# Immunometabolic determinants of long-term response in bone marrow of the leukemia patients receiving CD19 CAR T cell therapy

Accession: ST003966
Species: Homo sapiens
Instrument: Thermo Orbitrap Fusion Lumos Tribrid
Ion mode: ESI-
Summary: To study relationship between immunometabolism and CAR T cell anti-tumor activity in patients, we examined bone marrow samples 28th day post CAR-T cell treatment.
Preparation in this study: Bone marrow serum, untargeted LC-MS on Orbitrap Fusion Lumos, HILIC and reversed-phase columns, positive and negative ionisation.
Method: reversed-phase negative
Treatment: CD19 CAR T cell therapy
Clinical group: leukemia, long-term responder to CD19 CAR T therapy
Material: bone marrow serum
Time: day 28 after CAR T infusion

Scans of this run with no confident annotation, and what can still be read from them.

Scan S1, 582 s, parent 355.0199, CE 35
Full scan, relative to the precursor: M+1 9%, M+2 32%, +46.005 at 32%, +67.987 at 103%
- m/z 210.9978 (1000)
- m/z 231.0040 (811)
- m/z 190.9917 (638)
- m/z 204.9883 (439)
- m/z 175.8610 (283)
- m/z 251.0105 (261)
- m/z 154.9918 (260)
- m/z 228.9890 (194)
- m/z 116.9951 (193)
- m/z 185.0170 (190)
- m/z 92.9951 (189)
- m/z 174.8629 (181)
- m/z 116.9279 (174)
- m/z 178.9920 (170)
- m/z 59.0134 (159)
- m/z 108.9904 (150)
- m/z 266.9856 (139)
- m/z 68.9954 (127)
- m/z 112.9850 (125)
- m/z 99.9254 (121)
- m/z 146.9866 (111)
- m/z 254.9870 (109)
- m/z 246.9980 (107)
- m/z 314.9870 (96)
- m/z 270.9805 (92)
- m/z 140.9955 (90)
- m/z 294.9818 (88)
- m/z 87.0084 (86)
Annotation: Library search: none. No confident formula.

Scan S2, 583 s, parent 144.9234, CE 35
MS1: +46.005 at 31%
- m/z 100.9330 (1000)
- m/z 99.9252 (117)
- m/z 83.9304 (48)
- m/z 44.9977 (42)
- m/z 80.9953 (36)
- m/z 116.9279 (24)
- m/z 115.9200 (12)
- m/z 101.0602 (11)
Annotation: Likely inorganic or metal-containing ion. (p = 0.80)

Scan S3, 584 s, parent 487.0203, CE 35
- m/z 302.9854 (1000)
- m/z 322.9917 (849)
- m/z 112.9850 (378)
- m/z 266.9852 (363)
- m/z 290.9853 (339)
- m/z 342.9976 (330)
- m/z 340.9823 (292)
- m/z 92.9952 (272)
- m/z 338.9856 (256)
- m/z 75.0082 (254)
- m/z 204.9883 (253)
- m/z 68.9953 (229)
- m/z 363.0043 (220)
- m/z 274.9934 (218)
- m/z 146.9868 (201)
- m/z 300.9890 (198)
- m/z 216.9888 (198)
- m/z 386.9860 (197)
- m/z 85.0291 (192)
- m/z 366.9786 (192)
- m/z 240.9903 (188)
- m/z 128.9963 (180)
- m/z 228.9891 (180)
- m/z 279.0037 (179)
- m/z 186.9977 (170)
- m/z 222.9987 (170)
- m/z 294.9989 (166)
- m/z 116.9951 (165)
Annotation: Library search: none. No confident formula. The spectrum may be mixed.

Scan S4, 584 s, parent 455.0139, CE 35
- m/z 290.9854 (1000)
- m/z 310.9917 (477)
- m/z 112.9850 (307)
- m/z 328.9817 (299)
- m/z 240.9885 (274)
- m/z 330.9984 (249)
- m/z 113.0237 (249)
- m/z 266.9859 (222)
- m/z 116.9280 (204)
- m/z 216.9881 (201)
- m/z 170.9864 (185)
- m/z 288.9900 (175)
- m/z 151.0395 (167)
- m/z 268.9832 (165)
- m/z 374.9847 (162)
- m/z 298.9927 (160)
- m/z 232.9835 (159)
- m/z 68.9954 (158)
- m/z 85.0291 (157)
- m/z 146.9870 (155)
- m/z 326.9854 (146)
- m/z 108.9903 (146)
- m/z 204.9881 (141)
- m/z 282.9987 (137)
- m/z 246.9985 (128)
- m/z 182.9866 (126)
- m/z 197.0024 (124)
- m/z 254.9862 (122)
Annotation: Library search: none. No confident formula. The spectrum may be mixed.

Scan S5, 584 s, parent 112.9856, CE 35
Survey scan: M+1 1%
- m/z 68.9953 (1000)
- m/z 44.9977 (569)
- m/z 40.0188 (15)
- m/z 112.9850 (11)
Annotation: Likely Trifluoroacetic acid, O=C(O)C(F)(F)F (C2HF3O2, [M-H]-). Class: Carboxylic acids and derivatives. (p = 0.81).
Annotated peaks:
  68.9953 = CF3-
  112.9850 = C2F3O2- (precursor)
Candidates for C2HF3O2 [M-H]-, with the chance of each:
  Trifluoroacetic acid, O=C(O)C(F)(F)F: 0.81
  none of these: 0.19

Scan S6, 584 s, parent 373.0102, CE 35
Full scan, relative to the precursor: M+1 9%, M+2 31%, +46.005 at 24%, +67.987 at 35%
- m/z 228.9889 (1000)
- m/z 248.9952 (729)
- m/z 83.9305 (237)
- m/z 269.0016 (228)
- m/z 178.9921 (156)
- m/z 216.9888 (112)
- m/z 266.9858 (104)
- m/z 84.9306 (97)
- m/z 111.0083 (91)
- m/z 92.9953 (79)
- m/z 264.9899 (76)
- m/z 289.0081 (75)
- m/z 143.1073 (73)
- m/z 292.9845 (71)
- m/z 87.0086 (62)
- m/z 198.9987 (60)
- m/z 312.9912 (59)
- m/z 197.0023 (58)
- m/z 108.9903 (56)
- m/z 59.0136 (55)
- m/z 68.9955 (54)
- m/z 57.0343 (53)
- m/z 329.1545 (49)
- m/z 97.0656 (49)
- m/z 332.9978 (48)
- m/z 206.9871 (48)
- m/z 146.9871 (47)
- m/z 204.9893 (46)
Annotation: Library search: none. No confident formula.

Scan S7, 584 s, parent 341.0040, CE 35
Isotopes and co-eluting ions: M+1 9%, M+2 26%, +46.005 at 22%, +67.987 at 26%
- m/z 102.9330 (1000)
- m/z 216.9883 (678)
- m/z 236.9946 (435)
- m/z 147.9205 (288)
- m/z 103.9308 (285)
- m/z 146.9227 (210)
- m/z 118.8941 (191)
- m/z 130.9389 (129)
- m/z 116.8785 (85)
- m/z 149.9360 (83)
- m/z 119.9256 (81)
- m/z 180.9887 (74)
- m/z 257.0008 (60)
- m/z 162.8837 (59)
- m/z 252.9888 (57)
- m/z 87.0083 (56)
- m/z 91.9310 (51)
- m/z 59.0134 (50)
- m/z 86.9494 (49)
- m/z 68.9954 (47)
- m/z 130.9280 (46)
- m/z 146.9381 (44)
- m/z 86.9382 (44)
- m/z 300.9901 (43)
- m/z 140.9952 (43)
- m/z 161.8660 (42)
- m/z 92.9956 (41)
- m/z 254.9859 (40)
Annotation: Probably not a sample metabolite as such: nickel adduct ion, NiC10H11N4O6-. (p = 0.56)

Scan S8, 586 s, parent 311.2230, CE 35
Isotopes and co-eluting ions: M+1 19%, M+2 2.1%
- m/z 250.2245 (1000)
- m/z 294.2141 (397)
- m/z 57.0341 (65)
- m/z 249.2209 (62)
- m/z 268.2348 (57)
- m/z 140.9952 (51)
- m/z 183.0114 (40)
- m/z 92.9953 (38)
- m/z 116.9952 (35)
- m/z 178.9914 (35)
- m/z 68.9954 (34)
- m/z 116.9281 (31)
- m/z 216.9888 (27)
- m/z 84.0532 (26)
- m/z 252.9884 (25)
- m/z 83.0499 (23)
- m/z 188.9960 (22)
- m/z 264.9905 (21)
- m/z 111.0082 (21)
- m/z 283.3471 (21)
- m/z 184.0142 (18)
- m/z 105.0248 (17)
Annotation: The ion is C18H31O4-. This scan alone may not settle the call. Much of the strong signal is not assigned to this ion.

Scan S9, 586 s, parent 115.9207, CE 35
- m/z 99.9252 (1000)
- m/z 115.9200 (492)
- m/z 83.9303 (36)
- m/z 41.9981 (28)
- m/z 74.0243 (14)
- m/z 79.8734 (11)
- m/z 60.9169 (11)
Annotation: Likely inorganic or metal-containing ion. This scan alone may not settle the call. (p = 0.78)

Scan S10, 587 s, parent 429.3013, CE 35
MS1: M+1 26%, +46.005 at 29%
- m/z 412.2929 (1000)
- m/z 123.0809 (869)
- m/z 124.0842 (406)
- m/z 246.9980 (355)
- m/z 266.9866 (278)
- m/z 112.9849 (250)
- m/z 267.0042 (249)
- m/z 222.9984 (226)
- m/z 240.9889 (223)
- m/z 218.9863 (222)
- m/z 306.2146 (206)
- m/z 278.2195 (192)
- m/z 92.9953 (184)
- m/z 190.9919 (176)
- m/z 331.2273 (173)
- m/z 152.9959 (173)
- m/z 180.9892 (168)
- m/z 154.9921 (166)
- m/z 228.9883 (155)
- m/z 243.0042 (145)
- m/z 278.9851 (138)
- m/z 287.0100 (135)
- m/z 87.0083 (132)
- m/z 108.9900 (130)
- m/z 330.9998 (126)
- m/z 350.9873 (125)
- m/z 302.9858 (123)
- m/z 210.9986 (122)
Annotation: Best ion formula, uncertain: C27H41O4-. Much of the strong signal is not assigned to this ion.

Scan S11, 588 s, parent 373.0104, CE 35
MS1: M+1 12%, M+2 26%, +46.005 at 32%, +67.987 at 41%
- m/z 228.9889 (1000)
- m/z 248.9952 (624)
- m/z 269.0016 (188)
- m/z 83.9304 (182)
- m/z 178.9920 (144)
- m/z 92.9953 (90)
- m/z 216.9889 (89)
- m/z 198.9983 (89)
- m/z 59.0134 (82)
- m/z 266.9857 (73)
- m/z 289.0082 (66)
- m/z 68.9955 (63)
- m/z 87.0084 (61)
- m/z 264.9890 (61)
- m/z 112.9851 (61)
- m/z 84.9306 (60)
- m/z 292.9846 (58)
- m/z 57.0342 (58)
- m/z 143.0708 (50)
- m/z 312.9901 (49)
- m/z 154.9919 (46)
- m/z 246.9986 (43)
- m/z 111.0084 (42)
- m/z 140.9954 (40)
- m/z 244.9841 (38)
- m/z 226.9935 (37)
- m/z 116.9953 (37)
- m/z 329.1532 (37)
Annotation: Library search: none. No confident formula.

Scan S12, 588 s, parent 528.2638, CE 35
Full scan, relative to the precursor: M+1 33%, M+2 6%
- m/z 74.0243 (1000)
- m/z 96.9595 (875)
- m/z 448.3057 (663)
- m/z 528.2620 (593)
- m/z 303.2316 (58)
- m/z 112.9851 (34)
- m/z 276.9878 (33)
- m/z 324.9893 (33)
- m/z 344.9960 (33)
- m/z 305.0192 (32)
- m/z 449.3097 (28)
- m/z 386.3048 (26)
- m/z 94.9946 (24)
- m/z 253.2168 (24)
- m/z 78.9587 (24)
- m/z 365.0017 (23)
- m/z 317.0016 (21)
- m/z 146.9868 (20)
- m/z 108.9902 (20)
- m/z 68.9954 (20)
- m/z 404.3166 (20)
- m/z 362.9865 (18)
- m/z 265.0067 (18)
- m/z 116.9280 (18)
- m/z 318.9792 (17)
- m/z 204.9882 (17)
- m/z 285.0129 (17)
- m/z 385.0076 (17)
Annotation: Tentatively CC(CCC(=O)NCC(=O)O)C1CCC2C3C(O)CC4CC(OS(=O)(=O)O)CCC4(C)C3CCC12C or a related isomer (C26H43NO8S, [M-H]-). Class: Steroids and steroid derivatives. (p = 0.51).
Annotated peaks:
  74.0243 = C2H4NO2-
  96.9595 = HO4S-
  303.2316 = C20H31O2-
  448.3057 = C26H42NO5-
  528.2620 = C26H42NO8S- (precursor)
Candidates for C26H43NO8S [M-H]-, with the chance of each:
  CC(CCC(=O)NCC(=O)O)C1CCC2C3C(O)CC4CC(OS(=O)(=O)O)CCC4(C)C3CCC12C: 0.25
  glycochenodeoxycholic acid 7-sulfate, CC(CCC(=O)NCC(=O)O)C1CCC2C3C(OS(=O)(=O)O)CC4CC(O)CCC4(C)C3CCC12C: 0.12
  glycodeoxycholic acid 3-sulfate, CC(CCC(=O)NCC(=O)O)C1CCC2C3CCC4CC(OS(=O)(=O)O)CCC4(C)C3CC(O)C12C: 0.05
  none of these: 0.58

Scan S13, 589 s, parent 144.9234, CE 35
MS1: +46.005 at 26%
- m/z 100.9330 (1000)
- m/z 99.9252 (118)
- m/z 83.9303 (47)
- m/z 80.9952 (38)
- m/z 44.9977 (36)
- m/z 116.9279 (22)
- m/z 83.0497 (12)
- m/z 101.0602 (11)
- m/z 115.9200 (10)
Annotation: Likely inorganic or metal-containing ion. (p = 0.80)

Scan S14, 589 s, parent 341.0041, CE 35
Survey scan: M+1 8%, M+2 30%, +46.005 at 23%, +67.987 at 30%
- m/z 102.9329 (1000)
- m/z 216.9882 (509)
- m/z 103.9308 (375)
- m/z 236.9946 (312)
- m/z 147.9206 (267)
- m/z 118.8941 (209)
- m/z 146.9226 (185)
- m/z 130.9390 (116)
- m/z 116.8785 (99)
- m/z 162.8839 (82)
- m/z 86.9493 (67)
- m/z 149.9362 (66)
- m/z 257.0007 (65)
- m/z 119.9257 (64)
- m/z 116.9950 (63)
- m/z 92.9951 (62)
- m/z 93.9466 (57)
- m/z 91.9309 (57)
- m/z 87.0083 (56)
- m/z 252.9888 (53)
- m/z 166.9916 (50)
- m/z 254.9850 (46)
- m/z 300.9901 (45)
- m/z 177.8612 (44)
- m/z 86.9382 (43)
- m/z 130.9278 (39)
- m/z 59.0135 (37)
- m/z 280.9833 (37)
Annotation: Probably not a sample metabolite as such: nickel adduct ion, NiC10H11N4O6-. (p = 0.56)

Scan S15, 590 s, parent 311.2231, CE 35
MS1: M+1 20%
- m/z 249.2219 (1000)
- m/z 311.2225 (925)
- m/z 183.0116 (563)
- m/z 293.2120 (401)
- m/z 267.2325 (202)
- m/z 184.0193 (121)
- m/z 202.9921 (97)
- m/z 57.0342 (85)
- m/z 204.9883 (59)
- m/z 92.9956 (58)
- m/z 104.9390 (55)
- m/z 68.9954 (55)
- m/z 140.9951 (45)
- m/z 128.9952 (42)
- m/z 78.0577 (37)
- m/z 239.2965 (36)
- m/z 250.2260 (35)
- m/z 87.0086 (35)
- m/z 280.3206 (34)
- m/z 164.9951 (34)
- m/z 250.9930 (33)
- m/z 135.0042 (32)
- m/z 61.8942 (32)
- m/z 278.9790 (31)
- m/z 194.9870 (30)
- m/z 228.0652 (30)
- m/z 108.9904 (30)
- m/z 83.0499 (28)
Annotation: A weak lead: FA 18:2;O2, C18H32O4, [M-H]-. (p = 0.67).
Annotated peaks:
  57.0342 = C3H5O-
  249.2219 = C17H29O-
  267.2325 = C17H31O2-
  311.2225 = C18H31O4- (precursor)

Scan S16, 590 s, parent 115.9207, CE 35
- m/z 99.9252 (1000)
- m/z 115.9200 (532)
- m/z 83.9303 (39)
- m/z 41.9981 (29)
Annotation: Likely inorganic or metal-containing ion. This scan alone may not settle the call. (p = 0.78)

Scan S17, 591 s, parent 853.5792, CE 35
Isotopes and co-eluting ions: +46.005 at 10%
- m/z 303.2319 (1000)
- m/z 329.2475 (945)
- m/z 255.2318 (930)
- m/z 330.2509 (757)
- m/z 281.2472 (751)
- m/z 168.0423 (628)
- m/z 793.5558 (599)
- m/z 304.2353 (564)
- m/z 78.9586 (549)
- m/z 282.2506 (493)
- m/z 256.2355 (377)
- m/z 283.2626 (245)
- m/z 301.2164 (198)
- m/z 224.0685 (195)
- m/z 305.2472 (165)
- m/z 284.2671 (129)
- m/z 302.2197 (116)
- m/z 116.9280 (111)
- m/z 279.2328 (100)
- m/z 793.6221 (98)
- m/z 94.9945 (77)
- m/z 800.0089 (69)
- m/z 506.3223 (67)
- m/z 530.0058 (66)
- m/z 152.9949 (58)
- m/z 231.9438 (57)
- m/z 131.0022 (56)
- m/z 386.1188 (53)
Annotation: [M+HCOO]- of PC 38:5, C46H82NO8P. What was isolated is the M+1 isotope of that ion. (p = 0.92)

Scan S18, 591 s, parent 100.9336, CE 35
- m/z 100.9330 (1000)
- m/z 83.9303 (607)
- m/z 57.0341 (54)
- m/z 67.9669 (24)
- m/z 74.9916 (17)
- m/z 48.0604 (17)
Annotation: Likely inorganic or metal-containing ion. (p = 0.65)

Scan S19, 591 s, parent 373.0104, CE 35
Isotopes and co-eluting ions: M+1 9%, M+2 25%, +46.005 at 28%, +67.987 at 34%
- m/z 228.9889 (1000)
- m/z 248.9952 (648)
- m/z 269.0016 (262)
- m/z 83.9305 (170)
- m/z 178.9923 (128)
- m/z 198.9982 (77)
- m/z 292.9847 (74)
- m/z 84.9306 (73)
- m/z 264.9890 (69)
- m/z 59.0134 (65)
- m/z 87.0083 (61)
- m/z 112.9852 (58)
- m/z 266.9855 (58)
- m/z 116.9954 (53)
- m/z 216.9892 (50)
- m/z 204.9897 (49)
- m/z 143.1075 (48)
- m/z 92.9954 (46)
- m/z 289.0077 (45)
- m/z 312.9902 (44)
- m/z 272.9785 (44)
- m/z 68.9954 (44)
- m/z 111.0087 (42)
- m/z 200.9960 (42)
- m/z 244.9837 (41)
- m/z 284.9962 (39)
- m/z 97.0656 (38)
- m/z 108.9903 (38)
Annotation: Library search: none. Ranked ion formulas (unconfirmed): C16H9ClF3O5- 0.19.
